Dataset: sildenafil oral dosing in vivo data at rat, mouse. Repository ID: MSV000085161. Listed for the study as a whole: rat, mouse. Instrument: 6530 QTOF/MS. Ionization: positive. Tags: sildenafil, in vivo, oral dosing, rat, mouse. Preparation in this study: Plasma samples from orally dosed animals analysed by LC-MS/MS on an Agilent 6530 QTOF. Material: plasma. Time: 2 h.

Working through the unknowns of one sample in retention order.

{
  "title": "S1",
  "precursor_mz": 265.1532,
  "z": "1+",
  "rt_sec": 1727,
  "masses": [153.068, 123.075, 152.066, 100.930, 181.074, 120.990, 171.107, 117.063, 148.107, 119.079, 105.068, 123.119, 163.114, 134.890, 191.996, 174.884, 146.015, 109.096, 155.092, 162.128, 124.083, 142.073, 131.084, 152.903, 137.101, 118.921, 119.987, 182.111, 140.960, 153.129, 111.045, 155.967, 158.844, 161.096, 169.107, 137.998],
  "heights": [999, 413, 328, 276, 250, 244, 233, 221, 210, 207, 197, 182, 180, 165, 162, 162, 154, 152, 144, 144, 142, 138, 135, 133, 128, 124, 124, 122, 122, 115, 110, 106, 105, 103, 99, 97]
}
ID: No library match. Formula: undetermined.

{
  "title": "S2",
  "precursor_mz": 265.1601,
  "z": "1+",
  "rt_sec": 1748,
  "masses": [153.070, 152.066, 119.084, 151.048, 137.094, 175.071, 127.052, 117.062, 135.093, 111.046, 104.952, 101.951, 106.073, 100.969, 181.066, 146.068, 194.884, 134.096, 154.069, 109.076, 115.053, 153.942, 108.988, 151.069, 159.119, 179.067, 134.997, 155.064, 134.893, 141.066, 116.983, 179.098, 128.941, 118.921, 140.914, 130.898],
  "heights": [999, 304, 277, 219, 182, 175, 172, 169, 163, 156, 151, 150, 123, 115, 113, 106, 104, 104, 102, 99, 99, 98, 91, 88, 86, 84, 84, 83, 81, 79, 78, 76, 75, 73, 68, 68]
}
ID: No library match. Formula: undetermined.

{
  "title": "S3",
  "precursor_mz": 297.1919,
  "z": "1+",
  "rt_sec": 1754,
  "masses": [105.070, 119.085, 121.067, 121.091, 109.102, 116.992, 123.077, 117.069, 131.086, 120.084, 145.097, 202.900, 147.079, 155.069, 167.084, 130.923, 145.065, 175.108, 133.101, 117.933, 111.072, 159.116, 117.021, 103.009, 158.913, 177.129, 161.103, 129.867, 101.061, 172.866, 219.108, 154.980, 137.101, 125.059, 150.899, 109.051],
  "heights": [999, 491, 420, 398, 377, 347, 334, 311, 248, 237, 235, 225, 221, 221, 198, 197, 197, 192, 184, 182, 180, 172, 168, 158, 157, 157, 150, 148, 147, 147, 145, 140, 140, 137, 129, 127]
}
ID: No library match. Formula: undetermined. Fragments with one fitting formula: 145.097 C6H13N2O2+, 133.101 C10H13+, 119.085 C9H11+, 117.069 C9H9+, 105.070 C8H9+.

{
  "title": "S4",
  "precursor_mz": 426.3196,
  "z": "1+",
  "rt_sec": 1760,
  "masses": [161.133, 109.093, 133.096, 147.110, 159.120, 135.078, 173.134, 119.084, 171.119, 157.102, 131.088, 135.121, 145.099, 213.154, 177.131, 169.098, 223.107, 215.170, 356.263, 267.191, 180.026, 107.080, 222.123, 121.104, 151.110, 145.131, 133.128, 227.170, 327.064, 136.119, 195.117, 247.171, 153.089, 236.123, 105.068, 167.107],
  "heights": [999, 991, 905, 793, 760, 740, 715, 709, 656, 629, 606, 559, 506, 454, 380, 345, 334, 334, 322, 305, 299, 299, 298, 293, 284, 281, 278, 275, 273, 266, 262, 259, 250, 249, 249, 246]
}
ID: Tentative composition C24H44NO5+. This scan alone may not settle the call. Some main peaks are unassigned, so the spectrum may be mixed.

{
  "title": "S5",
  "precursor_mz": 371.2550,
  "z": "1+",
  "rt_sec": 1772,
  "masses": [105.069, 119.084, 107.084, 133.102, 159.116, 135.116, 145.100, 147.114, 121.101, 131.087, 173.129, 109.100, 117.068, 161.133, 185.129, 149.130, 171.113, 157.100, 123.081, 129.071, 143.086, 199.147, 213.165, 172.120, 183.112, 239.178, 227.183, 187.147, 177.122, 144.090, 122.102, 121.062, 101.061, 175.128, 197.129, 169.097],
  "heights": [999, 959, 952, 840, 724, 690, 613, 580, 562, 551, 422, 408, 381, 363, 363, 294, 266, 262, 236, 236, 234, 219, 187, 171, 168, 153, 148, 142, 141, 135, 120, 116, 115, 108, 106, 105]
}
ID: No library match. Formula: undetermined. Fragments with one fitting formula: 161.133 C12H17+, 159.116 C12H15+, 145.100 C11H13+, 143.086 C11H11+, 133.102 C10H13+, 129.071 C10H9+, 121.101 C9H13+, 105.069 C8H9+.

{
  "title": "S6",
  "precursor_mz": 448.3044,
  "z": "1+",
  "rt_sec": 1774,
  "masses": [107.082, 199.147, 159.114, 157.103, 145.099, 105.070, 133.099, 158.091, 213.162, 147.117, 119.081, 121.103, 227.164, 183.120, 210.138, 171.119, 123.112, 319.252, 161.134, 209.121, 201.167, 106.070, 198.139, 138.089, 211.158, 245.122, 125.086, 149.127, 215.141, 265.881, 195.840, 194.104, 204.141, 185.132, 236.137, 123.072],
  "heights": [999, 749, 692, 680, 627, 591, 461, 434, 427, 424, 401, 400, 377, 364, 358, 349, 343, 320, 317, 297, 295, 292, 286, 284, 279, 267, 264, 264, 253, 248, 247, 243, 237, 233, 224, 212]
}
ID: Tentative composition C26H42NO5+. Some main peaks are unassigned, so the spectrum may be mixed.

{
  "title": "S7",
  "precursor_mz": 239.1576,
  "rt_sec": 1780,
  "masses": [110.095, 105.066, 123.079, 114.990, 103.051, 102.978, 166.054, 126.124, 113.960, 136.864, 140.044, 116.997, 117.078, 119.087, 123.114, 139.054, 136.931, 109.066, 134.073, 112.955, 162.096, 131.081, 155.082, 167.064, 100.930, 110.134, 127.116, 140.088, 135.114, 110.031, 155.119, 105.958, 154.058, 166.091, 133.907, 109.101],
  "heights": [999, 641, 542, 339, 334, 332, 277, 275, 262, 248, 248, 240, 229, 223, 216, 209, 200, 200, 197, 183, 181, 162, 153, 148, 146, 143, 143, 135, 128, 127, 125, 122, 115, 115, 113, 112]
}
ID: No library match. Formula: undetermined. Fragments with one fitting formula: 109.101 C8H13+.

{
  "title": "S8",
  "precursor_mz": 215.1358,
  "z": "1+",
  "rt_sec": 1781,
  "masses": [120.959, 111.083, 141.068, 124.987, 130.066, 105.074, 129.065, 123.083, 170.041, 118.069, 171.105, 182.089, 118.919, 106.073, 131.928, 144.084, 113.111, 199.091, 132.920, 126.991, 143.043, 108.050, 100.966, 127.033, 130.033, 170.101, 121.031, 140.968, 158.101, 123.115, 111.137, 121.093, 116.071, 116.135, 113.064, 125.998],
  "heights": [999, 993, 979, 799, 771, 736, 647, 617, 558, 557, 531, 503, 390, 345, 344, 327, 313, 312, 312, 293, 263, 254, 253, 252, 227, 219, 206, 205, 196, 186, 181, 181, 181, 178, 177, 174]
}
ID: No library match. Formula: undetermined.

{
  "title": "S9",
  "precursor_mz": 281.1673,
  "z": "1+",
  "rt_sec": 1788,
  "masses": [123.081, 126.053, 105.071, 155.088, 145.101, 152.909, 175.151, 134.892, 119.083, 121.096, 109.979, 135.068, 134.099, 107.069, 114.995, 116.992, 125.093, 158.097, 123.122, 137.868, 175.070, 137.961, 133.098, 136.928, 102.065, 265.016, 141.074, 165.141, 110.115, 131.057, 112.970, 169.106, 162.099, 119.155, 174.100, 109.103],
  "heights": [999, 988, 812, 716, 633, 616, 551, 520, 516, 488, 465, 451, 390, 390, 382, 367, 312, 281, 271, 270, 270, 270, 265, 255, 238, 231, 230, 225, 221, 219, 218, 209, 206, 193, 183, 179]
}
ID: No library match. Formula: undetermined. Fragments with one fitting formula: 145.101 C11H13+, 105.071 C8H9+.

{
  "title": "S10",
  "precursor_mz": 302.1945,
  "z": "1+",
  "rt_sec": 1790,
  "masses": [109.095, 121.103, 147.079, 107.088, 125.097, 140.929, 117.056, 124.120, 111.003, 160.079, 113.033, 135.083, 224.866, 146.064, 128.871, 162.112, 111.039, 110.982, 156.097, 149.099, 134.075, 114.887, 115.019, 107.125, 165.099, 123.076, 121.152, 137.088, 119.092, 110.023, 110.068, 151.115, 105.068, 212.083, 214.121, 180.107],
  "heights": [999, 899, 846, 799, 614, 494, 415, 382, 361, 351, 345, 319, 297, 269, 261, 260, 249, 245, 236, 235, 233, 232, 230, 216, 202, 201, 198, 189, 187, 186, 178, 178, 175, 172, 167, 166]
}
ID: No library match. Formula: undetermined.

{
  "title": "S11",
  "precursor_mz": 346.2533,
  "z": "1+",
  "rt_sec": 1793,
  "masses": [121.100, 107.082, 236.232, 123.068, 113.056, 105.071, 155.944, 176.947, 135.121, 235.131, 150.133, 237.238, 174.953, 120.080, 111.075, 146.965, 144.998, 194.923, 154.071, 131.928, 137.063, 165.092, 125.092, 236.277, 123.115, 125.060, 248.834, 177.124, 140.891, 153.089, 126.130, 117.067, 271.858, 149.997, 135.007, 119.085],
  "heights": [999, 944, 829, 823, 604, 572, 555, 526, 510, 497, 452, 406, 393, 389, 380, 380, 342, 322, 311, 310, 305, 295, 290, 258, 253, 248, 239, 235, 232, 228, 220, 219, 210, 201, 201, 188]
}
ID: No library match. Formula: undetermined. Fragments with one fitting formula: 120.080 C8H10N+, 119.085 C9H11+, 105.071 C8H9+.

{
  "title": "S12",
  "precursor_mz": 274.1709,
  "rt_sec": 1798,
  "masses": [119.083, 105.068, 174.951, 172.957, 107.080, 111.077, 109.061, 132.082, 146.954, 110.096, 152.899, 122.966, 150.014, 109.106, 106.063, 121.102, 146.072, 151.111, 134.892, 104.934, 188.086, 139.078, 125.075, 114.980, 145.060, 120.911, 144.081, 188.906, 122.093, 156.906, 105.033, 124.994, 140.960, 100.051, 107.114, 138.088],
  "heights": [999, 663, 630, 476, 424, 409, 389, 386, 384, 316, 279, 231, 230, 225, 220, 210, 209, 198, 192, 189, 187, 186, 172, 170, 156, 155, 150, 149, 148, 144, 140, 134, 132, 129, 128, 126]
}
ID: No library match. Formula: undetermined.

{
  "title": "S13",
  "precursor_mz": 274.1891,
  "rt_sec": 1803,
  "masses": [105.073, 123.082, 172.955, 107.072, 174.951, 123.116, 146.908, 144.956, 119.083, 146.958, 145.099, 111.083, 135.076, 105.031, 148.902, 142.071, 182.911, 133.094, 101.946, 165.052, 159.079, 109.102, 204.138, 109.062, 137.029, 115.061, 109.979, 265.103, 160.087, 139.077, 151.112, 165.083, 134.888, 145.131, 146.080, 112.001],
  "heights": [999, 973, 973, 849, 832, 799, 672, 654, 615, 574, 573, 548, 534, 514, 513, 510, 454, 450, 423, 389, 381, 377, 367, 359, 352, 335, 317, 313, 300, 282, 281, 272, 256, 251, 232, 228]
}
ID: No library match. Formula: undetermined. Fragments with one fitting formula: 109.102 C8H13+.

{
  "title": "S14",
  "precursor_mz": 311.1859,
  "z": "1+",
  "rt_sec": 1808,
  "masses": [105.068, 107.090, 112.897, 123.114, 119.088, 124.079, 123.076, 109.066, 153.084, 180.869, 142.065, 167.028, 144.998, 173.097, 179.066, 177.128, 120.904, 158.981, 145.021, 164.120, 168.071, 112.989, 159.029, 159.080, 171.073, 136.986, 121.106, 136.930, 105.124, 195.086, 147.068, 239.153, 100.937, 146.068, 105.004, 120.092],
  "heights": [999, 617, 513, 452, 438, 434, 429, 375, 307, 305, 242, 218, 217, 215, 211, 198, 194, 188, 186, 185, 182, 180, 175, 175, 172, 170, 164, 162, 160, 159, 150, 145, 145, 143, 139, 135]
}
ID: Tentative composition C17H27O5+. Some main peaks are unassigned, so the spectrum may be mixed.

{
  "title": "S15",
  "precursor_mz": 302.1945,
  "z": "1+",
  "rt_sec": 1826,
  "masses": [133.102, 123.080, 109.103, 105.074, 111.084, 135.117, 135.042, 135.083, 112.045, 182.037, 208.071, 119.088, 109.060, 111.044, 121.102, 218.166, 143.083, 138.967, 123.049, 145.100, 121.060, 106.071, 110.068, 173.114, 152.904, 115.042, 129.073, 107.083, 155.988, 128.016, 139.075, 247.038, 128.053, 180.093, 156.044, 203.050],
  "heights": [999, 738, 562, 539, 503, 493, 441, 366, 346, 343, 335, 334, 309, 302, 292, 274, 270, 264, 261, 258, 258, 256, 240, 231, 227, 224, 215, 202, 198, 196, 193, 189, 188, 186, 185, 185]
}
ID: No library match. Formula: undetermined. Fragments with one fitting formula: 135.117 C10H15+, 133.102 C10H13+, 121.102 C9H13+.

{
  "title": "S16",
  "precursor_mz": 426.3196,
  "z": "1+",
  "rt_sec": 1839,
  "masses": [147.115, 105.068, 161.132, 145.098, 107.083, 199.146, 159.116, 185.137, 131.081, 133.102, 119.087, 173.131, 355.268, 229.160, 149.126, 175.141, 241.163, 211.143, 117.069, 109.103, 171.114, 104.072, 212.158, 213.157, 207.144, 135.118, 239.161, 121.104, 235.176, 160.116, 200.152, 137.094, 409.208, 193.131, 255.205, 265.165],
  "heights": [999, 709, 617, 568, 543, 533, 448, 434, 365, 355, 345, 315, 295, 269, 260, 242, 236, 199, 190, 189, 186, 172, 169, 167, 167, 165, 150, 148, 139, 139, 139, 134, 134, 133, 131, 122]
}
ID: Tentative composition C24H44NO5+. This scan alone may not settle the call. Some main peaks are unassigned, so the spectrum may be mixed.
